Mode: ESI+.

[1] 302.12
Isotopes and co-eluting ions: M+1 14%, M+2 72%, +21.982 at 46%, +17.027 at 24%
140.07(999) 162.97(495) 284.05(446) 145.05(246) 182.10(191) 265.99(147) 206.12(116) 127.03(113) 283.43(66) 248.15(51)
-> Best ion formula, uncertain: C13H20NO7+. The call may need more than this one scan. Retention time: 19.5 min. Collision energy 35.

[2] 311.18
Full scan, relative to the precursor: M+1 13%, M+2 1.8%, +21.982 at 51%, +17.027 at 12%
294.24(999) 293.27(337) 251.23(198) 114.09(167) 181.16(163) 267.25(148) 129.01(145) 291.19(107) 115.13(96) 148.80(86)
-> Best ion formula, uncertain: C17H27O5+. The call may need more than this one scan. Retention time: 19.5 min. Collision energy 35.

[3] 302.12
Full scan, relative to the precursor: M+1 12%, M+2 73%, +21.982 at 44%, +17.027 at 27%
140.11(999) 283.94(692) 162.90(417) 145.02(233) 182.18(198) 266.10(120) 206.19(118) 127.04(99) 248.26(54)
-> Best ion formula, uncertain: C13H20NO7+. The call may need more than this one scan. Retention time: 19.6 min. Collision energy 35.

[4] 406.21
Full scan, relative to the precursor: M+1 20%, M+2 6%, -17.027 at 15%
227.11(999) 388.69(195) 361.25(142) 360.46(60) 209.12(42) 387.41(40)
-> Best ion formula, uncertain: C18H32NO9+. The call may need more than this one scan. Estimated probability 0.62. Retention time: 19.6 min. Collision energy 35.

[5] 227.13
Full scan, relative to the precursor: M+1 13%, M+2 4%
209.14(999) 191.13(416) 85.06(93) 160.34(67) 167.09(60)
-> Best ion formula, uncertain: C12H19O4+. The call may need more than this one scan. Retention time: 19.6 min. Collision energy 35.

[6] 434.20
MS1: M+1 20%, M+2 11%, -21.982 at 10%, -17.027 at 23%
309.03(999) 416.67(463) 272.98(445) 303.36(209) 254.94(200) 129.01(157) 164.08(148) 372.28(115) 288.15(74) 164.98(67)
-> Best ion formula, uncertain: C19H32NO10+. The call may need more than this one scan. Retention time: 19.6 min. Collision energy 35.

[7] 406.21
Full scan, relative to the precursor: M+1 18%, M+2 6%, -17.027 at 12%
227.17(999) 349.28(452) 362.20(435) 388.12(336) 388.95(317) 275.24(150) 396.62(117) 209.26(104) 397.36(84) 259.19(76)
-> Best ion formula, uncertain: C18H32NO9+. The call may need more than this one scan. Retention time: 19.6 min. Collision energy 35.

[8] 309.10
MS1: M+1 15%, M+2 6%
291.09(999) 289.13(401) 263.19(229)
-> Best ion formula, uncertain: C15H17O7+. The call may need more than this one scan. Retention time: 19.7 min. Collision energy 35.

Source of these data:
Listed for the study as a whole: Medicago truncatula, blank sample
Mass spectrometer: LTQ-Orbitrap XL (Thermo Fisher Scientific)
Sample: cultivar: Jemalong A17; tissue: shoot; organism: Medicago truncatula; treatment: 18O-labeled
Study: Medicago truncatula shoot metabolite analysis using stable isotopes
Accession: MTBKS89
